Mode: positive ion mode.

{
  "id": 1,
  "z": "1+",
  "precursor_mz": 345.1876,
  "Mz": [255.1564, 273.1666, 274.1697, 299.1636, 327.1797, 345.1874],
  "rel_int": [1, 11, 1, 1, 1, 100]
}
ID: Ion formula probably C15H30NaO7+. RT 5.0 min.
Assigned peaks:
345.1874 C15H30NaO7+ (precursor)
273.1666 C12H26NaO5+

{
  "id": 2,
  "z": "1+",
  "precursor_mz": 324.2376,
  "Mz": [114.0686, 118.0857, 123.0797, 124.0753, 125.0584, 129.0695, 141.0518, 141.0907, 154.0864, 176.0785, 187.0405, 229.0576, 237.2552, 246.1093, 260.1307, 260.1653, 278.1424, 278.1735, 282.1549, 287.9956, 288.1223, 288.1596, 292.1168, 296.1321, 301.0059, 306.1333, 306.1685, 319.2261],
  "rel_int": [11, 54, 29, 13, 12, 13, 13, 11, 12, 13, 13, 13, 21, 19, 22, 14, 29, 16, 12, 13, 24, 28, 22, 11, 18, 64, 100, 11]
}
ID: Ion formula probably C15H34NO6+. This ion alone may not settle the call. RT 5.0 min.

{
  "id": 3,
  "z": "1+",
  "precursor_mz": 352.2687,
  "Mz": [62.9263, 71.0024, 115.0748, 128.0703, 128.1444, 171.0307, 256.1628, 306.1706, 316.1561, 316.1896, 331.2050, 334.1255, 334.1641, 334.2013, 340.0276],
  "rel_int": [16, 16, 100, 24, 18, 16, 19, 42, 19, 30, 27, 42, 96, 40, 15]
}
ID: The ion is C17H38NO6+. This scan alone may not settle the call. RT 5.1 min.

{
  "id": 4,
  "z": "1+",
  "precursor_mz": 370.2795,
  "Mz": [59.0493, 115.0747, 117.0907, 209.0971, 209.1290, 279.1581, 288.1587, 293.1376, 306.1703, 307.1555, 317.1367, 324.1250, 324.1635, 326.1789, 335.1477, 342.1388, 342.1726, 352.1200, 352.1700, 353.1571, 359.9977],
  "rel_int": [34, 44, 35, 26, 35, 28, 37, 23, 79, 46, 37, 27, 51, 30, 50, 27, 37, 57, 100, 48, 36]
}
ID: Ion formula probably C17H40NO7+. This ion alone may not settle the call. RT 5.1 min.

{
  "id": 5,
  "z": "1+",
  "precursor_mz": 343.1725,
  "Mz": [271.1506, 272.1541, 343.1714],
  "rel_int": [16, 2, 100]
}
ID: Likely formula C15H28O7 ([M+Na]+, ion C15H28NaO7+). RT 5.1 min.
Assigned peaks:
343.1714 C15H28NaO7+ (precursor)
271.1506 C12H24NaO5+
Candidates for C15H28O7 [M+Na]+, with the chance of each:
C=CC(=O)OCCOCCOCCOCCOCCOCC, p=0.10
C=CC(=O)OC(C)COCC(COCC(C)O)OCC(C)O, p=0.10
C=CC(=O)OCC(O)COCCCCCCOCC(O)CO, p=0.05
C=CC(=O)OCCOCC(COCCOC)COCCOC, p=0.03
other, p=0.72

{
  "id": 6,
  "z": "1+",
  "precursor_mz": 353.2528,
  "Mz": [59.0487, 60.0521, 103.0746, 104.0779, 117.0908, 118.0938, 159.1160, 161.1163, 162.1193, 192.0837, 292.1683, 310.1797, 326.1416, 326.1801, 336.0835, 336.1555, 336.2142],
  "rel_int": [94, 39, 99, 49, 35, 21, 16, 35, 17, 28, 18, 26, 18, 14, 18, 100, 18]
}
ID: Ion formula probably C17H37O7+. Much of the strong signal is not assigned to this ion. RT 5.2 min.

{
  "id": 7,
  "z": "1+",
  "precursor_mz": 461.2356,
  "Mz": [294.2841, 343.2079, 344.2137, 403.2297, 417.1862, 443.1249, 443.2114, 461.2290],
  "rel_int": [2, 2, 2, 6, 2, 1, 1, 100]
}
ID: The ion is C20H38NaO10+. This ion alone may not settle the call. RT 5.2 min.

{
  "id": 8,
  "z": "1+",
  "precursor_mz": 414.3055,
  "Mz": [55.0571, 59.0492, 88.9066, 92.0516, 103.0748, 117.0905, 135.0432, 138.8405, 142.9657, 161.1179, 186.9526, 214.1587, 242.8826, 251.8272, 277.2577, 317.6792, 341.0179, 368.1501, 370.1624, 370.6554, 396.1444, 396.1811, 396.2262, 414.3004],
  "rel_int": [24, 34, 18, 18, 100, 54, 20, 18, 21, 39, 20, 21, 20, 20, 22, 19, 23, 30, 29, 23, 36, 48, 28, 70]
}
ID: The ion is C19H44NO8+. This scan alone may not settle the call. RT 5.2 min.

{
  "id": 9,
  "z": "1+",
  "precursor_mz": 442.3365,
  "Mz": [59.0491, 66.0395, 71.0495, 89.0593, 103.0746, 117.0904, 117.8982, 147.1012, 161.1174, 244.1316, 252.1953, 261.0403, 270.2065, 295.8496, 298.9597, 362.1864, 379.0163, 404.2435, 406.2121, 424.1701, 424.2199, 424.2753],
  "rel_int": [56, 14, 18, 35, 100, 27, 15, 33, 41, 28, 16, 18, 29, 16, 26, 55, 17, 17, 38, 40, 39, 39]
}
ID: Low-mass fragments fit 147.1012 C7H15O3+, 117.0904 C6H13O2+, 103.0746 C5H11O2+, 89.0593 C4H9O2+, 59.0491 C3H7O+. Often a marker: 89.0593 (polyethylene glycol unit); isomers are possible. RT 5.3 min.

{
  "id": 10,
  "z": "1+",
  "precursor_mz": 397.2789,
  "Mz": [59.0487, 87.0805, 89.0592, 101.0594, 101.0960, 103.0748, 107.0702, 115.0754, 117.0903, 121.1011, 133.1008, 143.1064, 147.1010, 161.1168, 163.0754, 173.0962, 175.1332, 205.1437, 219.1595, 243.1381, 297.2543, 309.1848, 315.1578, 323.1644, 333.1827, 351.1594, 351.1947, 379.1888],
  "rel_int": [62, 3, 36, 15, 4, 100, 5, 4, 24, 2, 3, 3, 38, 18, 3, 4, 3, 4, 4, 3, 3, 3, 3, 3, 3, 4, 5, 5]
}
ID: Likely formula C19H40O8 ([M+H]+, ion C19H41O8+). Class: Organooxygen compounds. RT 5.3 min.
Assigned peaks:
161.1168 C8H17O3+
147.1010 C7H15O3+
117.0903 C6H13O2+
107.0702 C4H11O3+
103.0748 C5H11O2+
101.0594 C5H9O2+
89.0592 C4H9O2+
59.0487 C3H7O+

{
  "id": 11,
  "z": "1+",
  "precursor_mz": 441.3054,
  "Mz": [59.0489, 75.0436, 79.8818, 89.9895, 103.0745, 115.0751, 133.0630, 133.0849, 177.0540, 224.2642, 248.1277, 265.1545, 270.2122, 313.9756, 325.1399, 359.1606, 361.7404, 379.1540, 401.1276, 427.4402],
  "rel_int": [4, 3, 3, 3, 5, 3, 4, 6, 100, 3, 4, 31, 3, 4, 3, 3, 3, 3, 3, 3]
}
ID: Likely formula C21H44O9 ([M+H]+, ion C21H45O9+). This scan alone may not settle the call. RT 5.4 min.
Assigned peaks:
177.0540 C10H9O3+
133.0849 C6H13O3+
103.0745 C5H11O2+
59.0489 C3H7O+

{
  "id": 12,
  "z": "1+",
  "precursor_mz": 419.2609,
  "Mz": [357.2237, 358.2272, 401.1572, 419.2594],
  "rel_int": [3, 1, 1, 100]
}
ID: Likely formula C19H40O8 ([M+Na]+, ion C19H40NaO8+). Class: Organooxygen compounds. This ion alone may not settle the call. RT 5.4 min.
Assigned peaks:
419.2594 C19H40NaO8+ (precursor)
357.2237 C17H34NaO6+

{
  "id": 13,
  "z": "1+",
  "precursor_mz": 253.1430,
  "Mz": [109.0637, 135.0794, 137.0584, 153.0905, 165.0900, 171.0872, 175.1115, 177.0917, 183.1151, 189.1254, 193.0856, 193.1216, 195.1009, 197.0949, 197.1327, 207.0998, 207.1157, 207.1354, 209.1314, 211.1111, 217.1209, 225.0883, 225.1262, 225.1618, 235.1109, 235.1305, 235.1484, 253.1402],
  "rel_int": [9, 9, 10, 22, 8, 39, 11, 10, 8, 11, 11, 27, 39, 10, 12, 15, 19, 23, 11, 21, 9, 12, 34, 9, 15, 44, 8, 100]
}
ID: The ion is C14H21O4+. RT 5.4 min.

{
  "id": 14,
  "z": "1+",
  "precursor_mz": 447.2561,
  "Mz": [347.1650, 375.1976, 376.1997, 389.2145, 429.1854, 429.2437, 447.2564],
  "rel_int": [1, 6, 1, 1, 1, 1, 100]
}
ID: Ion formula probably C20H40NaO9+. RT 5.5 min.
Assigned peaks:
447.2564 C20H40NaO9+ (precursor)
429.2437 C20H38NaO8+
375.1976 C16H32NaO8+
347.1650 C14H28NaO8+

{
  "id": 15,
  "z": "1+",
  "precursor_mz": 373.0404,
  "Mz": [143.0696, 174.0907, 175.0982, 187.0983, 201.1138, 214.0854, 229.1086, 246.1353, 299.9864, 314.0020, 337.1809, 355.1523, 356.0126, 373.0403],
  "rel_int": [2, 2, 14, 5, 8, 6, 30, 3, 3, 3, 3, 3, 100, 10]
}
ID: Ranked ion formulas (unconfirmed): C18H14ClN2O3S+ (score 0.48, explains 56%). Neutral losses: NH3 to 356.0126. RT 5.5 min.

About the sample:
Source given for the study: environmental samples
Instrument: LTQ Orbitrap Elite
Sample: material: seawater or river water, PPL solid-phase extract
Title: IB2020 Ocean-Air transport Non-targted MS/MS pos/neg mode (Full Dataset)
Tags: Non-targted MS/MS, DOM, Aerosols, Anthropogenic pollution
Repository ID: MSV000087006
